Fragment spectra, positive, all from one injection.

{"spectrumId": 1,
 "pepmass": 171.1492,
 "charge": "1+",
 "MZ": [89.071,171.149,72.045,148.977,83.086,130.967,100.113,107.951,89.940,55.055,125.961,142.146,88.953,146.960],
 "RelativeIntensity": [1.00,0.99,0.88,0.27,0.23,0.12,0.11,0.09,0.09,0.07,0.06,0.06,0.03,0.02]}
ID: Likely formula C9H18N2O ([M+H]+, ion C9H19N2O+). (p = 0.88). RT = 9.4 min.
Peak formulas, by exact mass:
  55.055 C4H7+ (loss of C5H12N2O)
  72.045 C3H6NO+ (loss of C6H13N)
  83.086 C6H11+ (loss of C3H8N2O)
  89.071 C3H9N2O+ (loss of C6H10)
  100.113 C6H14N+ (loss of C3H5NO)
  171.149 C9H19N2O+ (precursor)
Possible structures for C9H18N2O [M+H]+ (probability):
  3-Cyclohexyl-1,1-dimethylurea, CN(C)C(=O)NC1CCCCC1: 25%
  none of these: 75%

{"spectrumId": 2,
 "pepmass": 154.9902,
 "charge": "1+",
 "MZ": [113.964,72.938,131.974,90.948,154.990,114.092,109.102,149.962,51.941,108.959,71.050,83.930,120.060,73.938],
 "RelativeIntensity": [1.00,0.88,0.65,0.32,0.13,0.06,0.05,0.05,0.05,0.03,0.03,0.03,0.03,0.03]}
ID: Reads as inorganic or metal-containing ion. (p = 0.80). RT = 9.0 min

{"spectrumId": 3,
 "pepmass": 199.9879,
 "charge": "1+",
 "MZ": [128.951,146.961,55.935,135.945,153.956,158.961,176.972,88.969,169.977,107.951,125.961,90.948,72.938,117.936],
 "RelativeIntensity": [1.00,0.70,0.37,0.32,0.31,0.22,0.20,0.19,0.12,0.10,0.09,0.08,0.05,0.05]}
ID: Reads as inorganic or metal-containing ion. (p = 0.80). RT = 9.0 min

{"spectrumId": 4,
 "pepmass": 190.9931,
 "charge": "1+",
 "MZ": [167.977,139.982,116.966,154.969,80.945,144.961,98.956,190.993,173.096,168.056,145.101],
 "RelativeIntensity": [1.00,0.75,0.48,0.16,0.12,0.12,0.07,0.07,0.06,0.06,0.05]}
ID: Reads as inorganic or metal-containing ion. (p = 0.80). RT = 9.0 min

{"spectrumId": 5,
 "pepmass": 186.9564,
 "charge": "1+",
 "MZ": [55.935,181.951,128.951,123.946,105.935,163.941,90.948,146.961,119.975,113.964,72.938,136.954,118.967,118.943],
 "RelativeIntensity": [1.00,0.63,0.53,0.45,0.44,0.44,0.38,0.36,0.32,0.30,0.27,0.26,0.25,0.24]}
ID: Reads as inorganic or metal-containing ion. (p = 0.80). RT = 9.3 min

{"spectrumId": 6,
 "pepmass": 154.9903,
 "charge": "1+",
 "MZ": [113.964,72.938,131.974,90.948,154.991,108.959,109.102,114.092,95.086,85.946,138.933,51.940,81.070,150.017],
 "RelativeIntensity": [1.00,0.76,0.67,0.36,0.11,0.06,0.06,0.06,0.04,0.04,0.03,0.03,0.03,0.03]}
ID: Reads as inorganic or metal-containing ion. (p = 0.80). RT = 9.1 min

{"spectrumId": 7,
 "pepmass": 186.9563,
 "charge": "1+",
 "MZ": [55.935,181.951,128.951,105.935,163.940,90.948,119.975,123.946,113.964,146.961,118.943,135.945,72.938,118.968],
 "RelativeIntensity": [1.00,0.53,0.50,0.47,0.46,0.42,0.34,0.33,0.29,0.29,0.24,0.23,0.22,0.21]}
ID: Reads as inorganic or metal-containing ion. (p = 0.80). RT = 9.2 min

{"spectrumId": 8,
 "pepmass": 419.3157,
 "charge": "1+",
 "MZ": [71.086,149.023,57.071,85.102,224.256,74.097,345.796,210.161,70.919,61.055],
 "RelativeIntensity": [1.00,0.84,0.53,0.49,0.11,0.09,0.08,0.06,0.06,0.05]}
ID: Likely formula C26H42O4 ([M+H]+, ion C26H43O4+). (p = 0.96). RT = 9.5 min.
Peak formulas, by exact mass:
  57.071 C4H9+
  71.086 C5H11+
  85.102 C6H13+
  149.023 C8H5O3+
Possible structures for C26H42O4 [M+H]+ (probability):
  Diisononyl phthalate, CC(C)CCCCCCOC(=O)c1ccccc1C(=O)OCCCCCCC(C)C: 30%
  Bis(3,5,5-trimethylhexyl) phthalate, CC(CCOC(=O)c1ccccc1C(=O)OCCC(C)CC(C)(C)C)CC(C)(C)C: 5%
  bis(2,4-dimethylheptyl) benzene-1,2-dicarboxylate, CCCC(C)CC(C)COC(=O)c1ccccc1C(=O)OCC(C)CC(C)CCC: 3%
  none of these: 62%

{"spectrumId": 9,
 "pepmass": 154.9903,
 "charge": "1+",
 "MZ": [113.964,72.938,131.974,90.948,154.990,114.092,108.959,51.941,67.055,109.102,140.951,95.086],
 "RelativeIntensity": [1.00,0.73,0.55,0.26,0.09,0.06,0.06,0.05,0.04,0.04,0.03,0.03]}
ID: Reads as inorganic or metal-containing ion. (p = 0.80). RT = 9.3 min

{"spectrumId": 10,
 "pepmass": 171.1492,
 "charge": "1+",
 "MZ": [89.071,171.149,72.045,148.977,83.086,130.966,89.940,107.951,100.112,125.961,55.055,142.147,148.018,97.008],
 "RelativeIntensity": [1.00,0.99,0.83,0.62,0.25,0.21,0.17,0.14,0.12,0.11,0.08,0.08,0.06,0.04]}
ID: [M+H]+ of C9H18N2O; a weak lead is 3-Cyclohexyl-1,1-dimethylurea, CN(C)C(=O)NC1CCCCC1 or something close to it. (p = 0.56). RT = 9.1 min.
Peak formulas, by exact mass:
  55.055 C4H7+ (loss of C5H12N2O)
  72.045 C3H6NO+ (loss of C6H13N)
  83.086 C6H11+ (loss of C3H8N2O)
  89.071 C3H9N2O+ (loss of C6H10)
  100.112 C6H14N+ (loss of C3H5NO)
  171.149 C9H19N2O+ (precursor)
Possible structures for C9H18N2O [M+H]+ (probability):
  3-Cyclohexyl-1,1-dimethylurea, CN(C)C(=O)NC1CCCCC1: 48%
  none of these: 52%

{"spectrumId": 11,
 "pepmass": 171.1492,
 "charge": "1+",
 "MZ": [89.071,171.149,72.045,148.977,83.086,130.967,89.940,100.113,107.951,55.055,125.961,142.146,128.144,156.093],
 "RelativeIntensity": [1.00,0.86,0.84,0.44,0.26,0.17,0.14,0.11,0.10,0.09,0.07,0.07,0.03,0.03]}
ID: Likely formula C9H18N2O ([M+H]+, ion C9H19N2O+). (p = 0.87). RT = 9.3 min.
Peak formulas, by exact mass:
  55.055 C4H7+ (loss of C5H12N2O)
  72.045 C3H6NO+ (loss of C6H13N)
  83.086 C6H11+ (loss of C3H8N2O)
  89.071 C3H9N2O+ (loss of C6H10)
  100.113 C6H14N+ (loss of C3H5NO)
  171.149 C9H19N2O+ (precursor)
Possible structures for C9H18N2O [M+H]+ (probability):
  3-Cyclohexyl-1,1-dimethylurea, CN(C)C(=O)NC1CCCCC1: 24%
  none of these: 76%

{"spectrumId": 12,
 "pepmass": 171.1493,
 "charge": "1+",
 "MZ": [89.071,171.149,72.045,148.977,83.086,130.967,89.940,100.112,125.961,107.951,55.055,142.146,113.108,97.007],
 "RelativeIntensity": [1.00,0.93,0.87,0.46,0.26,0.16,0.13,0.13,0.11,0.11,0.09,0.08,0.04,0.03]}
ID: Likely formula C9H18N2O ([M+H]+, ion C9H19N2O+). (p = 0.88). RT = 9.2 min.
Peak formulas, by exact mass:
  55.055 C4H7+ (loss of C5H12N2O)
  72.045 C3H6NO+ (loss of C6H13N)
  83.086 C6H11+ (loss of C3H8N2O)
  89.071 C3H9N2O+ (loss of C6H10)
  100.112 C6H14N+ (loss of C3H5NO)
  171.149 C9H19N2O+ (precursor)
Possible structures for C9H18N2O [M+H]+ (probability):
  3-Cyclohexyl-1,1-dimethylurea, CN(C)C(=O)NC1CCCCC1: 25%
  none of these: 75%

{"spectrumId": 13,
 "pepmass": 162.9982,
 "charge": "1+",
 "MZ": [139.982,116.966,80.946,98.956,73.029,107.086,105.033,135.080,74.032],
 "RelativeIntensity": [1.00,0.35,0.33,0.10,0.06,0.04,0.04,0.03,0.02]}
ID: Reads as inorganic or metal-containing ion. (p = 0.80). RT = 9.4 min

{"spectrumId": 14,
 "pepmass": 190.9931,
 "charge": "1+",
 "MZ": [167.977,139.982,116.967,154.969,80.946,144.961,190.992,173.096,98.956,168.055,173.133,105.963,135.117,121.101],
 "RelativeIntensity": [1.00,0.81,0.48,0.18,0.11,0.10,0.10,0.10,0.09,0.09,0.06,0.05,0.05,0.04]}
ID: Reads as inorganic or metal-containing ion. (p = 0.80). RT = 9.1 min

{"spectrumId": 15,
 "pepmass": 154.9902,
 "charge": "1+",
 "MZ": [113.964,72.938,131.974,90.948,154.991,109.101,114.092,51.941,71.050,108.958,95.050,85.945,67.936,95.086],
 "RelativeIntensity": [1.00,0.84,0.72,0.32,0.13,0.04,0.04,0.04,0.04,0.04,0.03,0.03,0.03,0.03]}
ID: Reads as inorganic or metal-containing ion. (p = 0.80). RT = 9.4 min

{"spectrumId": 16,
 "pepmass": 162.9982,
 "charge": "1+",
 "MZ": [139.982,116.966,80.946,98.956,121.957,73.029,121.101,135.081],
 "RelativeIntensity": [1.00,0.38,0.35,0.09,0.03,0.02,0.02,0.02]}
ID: Reads as inorganic or metal-containing ion. (p = 0.80). RT = 9.2 min

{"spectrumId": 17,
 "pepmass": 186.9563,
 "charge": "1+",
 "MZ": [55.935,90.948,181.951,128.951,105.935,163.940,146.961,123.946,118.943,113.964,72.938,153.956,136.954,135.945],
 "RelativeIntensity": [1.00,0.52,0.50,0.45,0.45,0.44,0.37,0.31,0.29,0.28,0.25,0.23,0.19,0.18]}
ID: Reads as inorganic or metal-containing ion. (p = 0.80). RT = 9.0 min

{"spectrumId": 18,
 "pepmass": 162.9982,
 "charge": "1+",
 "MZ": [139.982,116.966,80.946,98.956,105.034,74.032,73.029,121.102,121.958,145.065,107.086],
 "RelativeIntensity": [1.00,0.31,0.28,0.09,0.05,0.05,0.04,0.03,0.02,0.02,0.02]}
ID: Reads as inorganic or metal-containing ion. (p = 0.80). RT = 9.3 min

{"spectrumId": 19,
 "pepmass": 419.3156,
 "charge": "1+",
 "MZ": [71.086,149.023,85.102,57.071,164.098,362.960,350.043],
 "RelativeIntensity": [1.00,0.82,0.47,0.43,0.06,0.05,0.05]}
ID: Likely formula C26H42O4 ([M+H]+, ion C26H43O4+). Likely class: Benzene and substituted derivatives. (p = 0.98). RT = 9.4 min.
Peak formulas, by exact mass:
  57.071 C4H9+
  71.086 C5H11+
  85.102 C6H13+
  149.023 C8H5O3+
Possible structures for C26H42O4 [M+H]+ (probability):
  Diisononyl phthalate, CC(C)CCCCCCOC(=O)c1ccccc1C(=O)OCCCCCCC(C)C: 30%
  Bis(3,5,5-trimethylhexyl) phthalate, CC(CCOC(=O)c1ccccc1C(=O)OCCC(C)CC(C)(C)C)CC(C)(C)C: 5%
  bis(2,4-dimethylheptyl) benzene-1,2-dicarboxylate, CCCC(C)CC(C)COC(=O)c1ccccc1C(=O)OCC(C)CC(C)CCC: 3%
  none of these: 62%

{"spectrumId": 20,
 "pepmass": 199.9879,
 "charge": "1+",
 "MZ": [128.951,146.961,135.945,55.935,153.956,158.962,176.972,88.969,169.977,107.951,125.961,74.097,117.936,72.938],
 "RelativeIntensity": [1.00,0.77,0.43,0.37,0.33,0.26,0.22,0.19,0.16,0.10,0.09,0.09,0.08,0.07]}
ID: Reads as inorganic or metal-containing ion. (p = 0.80). RT = 9.2 min

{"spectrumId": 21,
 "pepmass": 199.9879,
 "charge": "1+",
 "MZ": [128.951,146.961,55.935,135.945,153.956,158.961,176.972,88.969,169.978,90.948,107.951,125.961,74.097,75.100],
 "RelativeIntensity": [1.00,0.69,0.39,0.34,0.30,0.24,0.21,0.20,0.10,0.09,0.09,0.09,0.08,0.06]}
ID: Reads as inorganic or metal-containing ion. (p = 0.80). RT = 9.4 min

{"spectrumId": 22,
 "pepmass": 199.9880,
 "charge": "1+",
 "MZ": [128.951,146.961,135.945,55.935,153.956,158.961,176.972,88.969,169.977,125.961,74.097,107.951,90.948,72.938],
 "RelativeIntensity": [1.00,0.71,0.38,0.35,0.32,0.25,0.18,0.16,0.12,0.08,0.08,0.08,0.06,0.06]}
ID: Reads as inorganic or metal-containing ion. (p = 0.80). RT = 9.1 min

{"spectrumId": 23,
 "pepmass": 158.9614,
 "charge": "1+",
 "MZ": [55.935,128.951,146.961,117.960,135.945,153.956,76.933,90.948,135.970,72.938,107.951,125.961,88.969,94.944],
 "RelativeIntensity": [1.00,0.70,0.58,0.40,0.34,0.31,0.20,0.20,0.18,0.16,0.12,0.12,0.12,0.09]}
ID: Reads as inorganic or metal-containing ion. (p = 0.80). RT = 9.5 min

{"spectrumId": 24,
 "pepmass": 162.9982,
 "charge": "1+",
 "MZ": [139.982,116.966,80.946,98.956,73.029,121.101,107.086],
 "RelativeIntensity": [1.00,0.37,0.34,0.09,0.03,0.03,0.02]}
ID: Reads as inorganic or metal-containing ion. (p = 0.80). RT = 9.1 min

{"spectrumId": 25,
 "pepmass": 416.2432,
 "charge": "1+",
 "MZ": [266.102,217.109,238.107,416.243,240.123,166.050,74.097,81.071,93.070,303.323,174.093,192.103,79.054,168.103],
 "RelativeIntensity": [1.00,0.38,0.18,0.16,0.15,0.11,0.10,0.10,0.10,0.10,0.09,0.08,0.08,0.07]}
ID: Best ion formula, uncertain: C24H34NO5+. (p = 0.65). RT = 9.1 min.
Peak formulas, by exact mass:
  74.097 C4H12N+
  79.054 C6H7+
  81.071 C6H9+
  93.070 C7H9+
  166.050 C8H8NO3+
  168.103 C9H14NO2+
  192.103 C11H14NO2+
  217.109 C10H17O5+ (loss of C14H17N)
  238.107 C12H16NO4+ (loss of C12H18O)
  240.123 C12H18NO4+ (loss of C12H16O)
  416.243 C24H34NO5+ (precursor)

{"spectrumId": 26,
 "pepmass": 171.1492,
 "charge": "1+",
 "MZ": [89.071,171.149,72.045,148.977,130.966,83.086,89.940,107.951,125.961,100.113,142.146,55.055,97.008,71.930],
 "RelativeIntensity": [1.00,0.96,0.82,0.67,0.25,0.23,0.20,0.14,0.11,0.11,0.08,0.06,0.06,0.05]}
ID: [M+H]+ of C9H18N2O; best candidate, uncertain: 3-Cyclohexyl-1,1-dimethylurea, CN(C)C(=O)NC1CCCCC1. (p = 0.59). RT = 9.0 min.
Peak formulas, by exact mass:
  55.055 C4H7+ (loss of C5H12N2O)
  72.045 C3H6NO+ (loss of C6H13N)
  83.086 C6H11+ (loss of C3H8N2O)
  89.071 C3H9N2O+ (loss of C6H10)
  100.113 C6H14N+ (loss of C3H5NO)
  171.149 C9H19N2O+ (precursor)
Possible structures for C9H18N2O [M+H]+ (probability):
  3-Cyclohexyl-1,1-dimethylurea, CN(C)C(=O)NC1CCCCC1: 59%
  none of these: 41%

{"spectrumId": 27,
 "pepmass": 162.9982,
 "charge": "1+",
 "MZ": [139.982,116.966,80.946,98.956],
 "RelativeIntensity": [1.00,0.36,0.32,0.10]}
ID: Reads as inorganic or metal-containing ion. (p = 0.80). RT = 9.0 min

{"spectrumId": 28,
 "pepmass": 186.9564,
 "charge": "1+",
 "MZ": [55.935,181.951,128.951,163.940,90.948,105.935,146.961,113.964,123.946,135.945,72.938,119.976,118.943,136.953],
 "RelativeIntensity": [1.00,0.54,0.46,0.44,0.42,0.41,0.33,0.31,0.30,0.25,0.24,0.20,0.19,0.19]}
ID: Reads as inorganic or metal-containing ion. (p = 0.80). RT = 9.1 min

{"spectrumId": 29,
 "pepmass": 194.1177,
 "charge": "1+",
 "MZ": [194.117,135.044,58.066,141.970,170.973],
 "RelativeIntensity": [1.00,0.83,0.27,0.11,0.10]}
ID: [M]+ of C11H16NO2; best candidate, uncertain: (4-carboxyphenyl)methyl-trimethylazanium, C[N+](C)(C)Cc1ccc(C(=O)O)cc1. (p = 0.56). RT = 9.0 min.
Peak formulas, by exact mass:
  58.066 C3H8N+ (loss of C8H8O2)
  135.044 C8H7O2+ (loss of C3H9N)
  194.117 C11H16NO2+ (precursor)
Possible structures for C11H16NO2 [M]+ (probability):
  (4-carboxyphenyl)methyl-trimethylazanium, C[N+](C)(C)Cc1ccc(C(=O)O)cc1: 56%
  (3-carboxyphenyl)methyl-trimethylazanium, C[N+](C)(C)Cc1cccc(C(=O)O)c1: 6%
  none of these: 38%

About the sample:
Organism or sample type: Palmaria palmata
Mass spectrometer: Q Exactive HF
Study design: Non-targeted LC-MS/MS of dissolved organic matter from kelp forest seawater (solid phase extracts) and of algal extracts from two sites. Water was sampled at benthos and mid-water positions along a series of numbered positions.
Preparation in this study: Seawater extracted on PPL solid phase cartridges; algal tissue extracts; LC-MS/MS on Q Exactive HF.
Setting: kelp forest site 2
Material: algal tissue extract
Study: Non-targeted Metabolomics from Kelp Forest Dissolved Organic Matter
